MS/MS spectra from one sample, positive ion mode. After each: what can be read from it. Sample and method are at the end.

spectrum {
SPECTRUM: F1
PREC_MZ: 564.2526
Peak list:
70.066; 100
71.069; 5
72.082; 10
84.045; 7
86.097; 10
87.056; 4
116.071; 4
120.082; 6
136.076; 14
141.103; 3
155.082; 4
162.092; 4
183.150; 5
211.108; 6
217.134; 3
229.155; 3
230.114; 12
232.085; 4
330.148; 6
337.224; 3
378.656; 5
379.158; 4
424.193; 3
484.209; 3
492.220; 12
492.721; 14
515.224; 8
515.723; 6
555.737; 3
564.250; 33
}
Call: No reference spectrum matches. Formula: undetermined. Fragments with one fitting formula: 136.076 C8H10NO+, 120.082 C8H10N+, 86.097 C5H12N+, 84.045 C4H6NO+. It comes off at 11.4 min.

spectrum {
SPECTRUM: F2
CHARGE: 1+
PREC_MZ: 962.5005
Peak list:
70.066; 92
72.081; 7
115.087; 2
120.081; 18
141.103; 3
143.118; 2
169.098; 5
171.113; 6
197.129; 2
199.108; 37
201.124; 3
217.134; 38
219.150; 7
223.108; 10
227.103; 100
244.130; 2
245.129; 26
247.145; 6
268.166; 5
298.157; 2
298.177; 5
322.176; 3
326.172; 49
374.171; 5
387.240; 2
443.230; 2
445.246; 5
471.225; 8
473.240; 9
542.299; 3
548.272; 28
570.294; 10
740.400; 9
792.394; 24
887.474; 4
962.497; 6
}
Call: Likely formula C48H67N9O12 ([M+H]+, ion C48H68N9O12+). It comes off at 11.0 min.
Candidates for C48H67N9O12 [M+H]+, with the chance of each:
CC(NC(=O)C(N)C(C)C)C(=O)N1CCCC1C(=O)NC(Cc1ccccc1)C(=O)N1CCCC1C(=O)NC(CCC(=O)O)C(=O)NC(C(=O)NC(Cc1ccccc1)C(=O)NCC(=O)O)C(C)C (in silico) 0.10
none of these 0.90
Annotated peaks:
m/z 70.066 C4H8N+
m/z 72.081 C4H10N+
m/z 120.081 C8H10N+
m/z 169.098 C8H13N2O2+
m/z 171.113 C8H15N2O2+
m/z 199.108 C9H15N2O3+
m/z 217.134 C13H17N2O+
m/z 219.150 C13H19N2O+
m/z 223.108 C11H15N2O3+
m/z 227.103 C10H15N2O4+
m/z 245.129 C14H17N2O2+
m/z 247.145 C14H19N2O2+
m/z 268.166 C13H22N3O3+
m/z 298.177 C14H24N3O4+
m/z 326.172 C15H24N3O5+
m/z 740.400 C37H54N7O9+
m/z 962.497 C48H68N9O12+ (precursor)

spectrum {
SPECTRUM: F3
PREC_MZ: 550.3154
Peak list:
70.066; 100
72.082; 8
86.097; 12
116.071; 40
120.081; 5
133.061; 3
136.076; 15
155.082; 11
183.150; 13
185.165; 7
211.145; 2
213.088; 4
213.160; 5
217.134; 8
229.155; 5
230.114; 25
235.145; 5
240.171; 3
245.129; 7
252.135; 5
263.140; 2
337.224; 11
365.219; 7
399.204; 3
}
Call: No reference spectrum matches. Formula: undetermined. Fragments with one fitting formula: 155.082 C7H11N2O2+, 136.076 C8H10NO+, 120.081 C8H10N+, 116.071 C5H10NO2+, 86.097 C5H12N+. It comes off at 11.2 min.

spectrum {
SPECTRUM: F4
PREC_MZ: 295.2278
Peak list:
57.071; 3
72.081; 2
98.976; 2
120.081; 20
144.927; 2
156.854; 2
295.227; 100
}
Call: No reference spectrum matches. Formula: undetermined. Fragments with one fitting formula: 72.081 C4H10N+. It comes off at 11.5 min.

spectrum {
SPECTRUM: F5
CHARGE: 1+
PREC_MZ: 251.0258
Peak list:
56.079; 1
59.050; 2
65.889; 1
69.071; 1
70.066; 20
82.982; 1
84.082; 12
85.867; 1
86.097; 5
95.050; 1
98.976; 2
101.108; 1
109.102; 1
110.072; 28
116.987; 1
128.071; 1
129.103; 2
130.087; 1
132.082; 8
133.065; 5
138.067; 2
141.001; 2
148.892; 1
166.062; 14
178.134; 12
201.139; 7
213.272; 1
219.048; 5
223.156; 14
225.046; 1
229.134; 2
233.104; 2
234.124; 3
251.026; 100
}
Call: Composition C12H8N2NaOS+; not identified further. This ion alone may not settle the call. It comes off at 11.6 min.

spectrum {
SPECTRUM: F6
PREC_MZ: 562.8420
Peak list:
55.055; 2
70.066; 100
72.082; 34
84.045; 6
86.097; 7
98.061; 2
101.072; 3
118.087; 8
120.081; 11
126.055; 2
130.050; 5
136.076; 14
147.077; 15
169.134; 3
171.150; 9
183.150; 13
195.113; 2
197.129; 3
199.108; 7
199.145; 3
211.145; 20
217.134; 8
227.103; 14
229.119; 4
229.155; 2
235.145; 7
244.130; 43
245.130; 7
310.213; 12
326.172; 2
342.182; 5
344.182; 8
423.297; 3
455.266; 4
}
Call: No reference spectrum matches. Formula: undetermined. Fragments with one fitting formula: 171.150 C9H19N2O+, 147.077 C5H11N2O3+, 136.076 C8H10NO+, 120.081 C8H10N+, 118.087 C5H12NO2+, 86.097 C5H12N+, 84.045 C4H6NO+. It comes off at 11.2 min.

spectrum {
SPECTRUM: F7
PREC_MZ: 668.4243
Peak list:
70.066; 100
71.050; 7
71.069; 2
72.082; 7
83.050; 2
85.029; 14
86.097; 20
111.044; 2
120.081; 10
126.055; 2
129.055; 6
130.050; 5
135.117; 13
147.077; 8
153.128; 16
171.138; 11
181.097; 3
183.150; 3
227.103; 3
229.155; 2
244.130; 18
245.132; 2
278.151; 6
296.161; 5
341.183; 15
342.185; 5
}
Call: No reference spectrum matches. Formula: undetermined. Fragments with one fitting formula: 171.138 C10H19O2+, 153.128 C10H17O+, 147.077 C5H11N2O3+, 135.117 C10H15+, 129.055 C6H9O3+, 120.081 C8H10N+, 86.097 C5H12N+, 85.029 C4H5O2+. It comes off at 11.5 min.

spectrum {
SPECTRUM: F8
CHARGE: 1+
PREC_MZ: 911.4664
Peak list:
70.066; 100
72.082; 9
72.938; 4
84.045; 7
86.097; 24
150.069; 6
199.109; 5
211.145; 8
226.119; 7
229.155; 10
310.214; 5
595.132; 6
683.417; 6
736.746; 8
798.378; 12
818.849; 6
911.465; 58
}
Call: [M+Na]+ of C46H64N8O10; a weak lead is CCC(C)C(NC(=O)C1CCCN1C(=O)CNC(=O)C1CCCN1C(=O)C(Cc1ccccc1)NC(=O)C1CCCN1C(=O)C(Cc1ccc(O)cc1)NC(=O)C(N)C(C)C)C(=O)O or something close to it. Class: Carboxylic acids and derivatives. This ion alone may not settle the call. It comes off at 11.5 min.
Annotated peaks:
m/z 70.066 C4H8N+
m/z 72.082 C4H10N+
m/z 84.045 C4H6NO+
m/z 86.097 C5H12N+
m/z 199.109 C9H15N2O3+
m/z 211.145 C11H19N2O2+
m/z 226.119 C10H16N3O3+
m/z 229.155 C11H21N2O3+
m/z 310.214 C16H28N3O3+
m/z 911.465 C46H64N8NaO10+ (precursor)

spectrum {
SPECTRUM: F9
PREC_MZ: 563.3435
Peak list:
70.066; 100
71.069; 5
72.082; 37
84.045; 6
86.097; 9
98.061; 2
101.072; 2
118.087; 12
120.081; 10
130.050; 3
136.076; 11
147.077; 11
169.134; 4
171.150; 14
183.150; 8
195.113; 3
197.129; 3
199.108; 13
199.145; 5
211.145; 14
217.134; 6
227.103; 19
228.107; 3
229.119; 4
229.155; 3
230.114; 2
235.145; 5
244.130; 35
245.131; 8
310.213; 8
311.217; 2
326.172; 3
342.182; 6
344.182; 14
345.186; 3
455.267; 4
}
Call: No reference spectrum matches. Formula: undetermined. Fragments with one fitting formula: 171.150 C9H19N2O+, 147.077 C5H11N2O3+, 136.076 C8H10NO+, 120.081 C8H10N+, 118.087 C5H12NO2+, 86.097 C5H12N+, 84.045 C4H6NO+. It comes off at 11.3 min.

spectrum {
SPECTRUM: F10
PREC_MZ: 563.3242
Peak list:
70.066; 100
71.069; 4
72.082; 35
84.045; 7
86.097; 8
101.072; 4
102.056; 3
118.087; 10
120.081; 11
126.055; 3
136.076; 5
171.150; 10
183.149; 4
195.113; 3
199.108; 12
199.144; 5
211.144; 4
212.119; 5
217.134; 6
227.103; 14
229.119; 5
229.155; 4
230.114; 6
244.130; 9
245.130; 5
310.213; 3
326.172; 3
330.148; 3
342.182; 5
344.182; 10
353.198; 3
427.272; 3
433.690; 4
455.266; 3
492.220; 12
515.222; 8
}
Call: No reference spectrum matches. Formula: undetermined. Fragments with one fitting formula: 171.150 C9H19N2O+, 120.081 C8H10N+, 118.087 C5H12NO2+, 86.097 C5H12N+, 84.045 C4H6NO+. It comes off at 11.4 min.

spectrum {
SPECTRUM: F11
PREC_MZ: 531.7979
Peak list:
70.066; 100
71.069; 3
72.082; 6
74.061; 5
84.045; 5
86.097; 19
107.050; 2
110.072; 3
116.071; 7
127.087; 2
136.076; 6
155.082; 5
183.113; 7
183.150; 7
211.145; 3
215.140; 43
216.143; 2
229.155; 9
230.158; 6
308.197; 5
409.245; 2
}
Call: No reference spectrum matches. Formula: undetermined. Fragments with one fitting formula: 155.082 C7H11N2O2+, 136.076 C8H10NO+, 116.071 C5H10NO2+, 86.097 C5H12N+. It comes off at 11.4 min.

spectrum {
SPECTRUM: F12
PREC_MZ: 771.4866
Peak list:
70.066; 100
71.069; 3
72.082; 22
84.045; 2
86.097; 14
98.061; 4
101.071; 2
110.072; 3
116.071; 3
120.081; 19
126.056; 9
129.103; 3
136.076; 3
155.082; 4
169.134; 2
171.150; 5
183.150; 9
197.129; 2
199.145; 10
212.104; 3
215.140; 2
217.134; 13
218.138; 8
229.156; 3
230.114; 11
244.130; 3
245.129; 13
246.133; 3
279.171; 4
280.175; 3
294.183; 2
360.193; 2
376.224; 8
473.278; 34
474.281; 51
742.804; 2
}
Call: Ion formula probably C40H64N7O8+. What was isolated is the M+1 isotope of that ion. It comes off at 11.4 min.

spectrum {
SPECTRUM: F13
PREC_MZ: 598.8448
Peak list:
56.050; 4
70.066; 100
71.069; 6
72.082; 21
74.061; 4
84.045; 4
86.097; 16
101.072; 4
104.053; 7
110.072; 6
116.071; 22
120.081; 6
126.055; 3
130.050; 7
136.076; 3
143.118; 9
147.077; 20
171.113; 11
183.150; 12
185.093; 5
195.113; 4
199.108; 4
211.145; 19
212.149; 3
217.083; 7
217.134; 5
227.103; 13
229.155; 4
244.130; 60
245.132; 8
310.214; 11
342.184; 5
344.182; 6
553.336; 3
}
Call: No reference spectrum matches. Formula: undetermined. Fragments with one fitting formula: 171.113 C8H15N2O2+, 147.077 C5H11N2O3+, 143.118 C7H15N2O+, 130.050 C5H8NO3+, 120.081 C8H10N+, 116.071 C5H10NO2+, 110.072 C5H8N3+, 86.097 C5H12N+. It comes off at 11.1 min.

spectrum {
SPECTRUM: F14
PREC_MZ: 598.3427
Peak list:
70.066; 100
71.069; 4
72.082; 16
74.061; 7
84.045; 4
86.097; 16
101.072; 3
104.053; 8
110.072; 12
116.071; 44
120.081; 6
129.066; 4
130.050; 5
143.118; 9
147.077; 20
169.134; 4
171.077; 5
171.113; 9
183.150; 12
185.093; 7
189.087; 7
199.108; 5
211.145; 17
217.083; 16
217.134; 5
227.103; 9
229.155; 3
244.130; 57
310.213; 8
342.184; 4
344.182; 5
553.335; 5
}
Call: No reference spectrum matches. Formula: undetermined. Fragments with one fitting formula: 171.113 C8H15N2O2+, 147.077 C5H11N2O3+, 143.118 C7H15N2O+, 130.050 C5H8NO3+, 120.081 C8H10N+, 116.071 C5H10NO2+, 110.072 C5H8N3+. It comes off at 11.1 min.

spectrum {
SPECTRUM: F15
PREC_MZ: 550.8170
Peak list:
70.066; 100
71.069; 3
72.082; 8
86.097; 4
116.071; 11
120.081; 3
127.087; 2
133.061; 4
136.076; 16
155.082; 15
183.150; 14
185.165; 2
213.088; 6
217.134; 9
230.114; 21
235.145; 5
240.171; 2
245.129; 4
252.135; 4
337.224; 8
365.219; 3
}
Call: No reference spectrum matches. Formula: undetermined. Fragments with one fitting formula: 155.082 C7H11N2O2+, 136.076 C8H10NO+, 116.071 C5H10NO2+. It comes off at 11.3 min.

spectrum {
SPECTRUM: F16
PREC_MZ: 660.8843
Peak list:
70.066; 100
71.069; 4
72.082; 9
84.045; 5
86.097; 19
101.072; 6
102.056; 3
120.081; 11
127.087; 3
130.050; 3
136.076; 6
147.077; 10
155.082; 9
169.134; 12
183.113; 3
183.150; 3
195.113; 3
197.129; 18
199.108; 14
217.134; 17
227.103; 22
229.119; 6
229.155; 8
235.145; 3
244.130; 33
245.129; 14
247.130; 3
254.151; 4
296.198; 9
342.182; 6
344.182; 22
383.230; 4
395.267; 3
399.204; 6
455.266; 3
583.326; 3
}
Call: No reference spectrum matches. Formula: undetermined. Fragments with one fitting formula: 169.134 C9H17N2O+, 155.082 C7H11N2O2+, 147.077 C5H11N2O3+, 136.076 C8H10NO+, 120.081 C8H10N+, 101.072 C4H9N2O+, 86.097 C5H12N+, 84.045 C4H6NO+. It comes off at 11.2 min.

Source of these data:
Organism: Pseudomonas frederiksbergensis
Instrument: Q Exactive
Preparation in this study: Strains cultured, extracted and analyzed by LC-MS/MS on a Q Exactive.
Strain: OS210
Study: Tiny Earth JGI strains Batch 1
